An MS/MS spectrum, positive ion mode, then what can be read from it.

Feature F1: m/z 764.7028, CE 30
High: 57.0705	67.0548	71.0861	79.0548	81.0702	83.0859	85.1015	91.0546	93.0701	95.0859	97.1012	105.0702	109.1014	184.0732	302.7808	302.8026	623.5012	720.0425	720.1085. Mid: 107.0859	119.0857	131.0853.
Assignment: No annotation. Retention 11.2 min.

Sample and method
MS platform: Thermo Q Exactive HF-X Orbitrap
Sample: run type: pooled QC; method: data-dependent MS2, positive mode; chromatography: Reversed phase; Thermo Accucore C30 (150 x 2.1mm,2.6um); material: Hep3B Cells
Data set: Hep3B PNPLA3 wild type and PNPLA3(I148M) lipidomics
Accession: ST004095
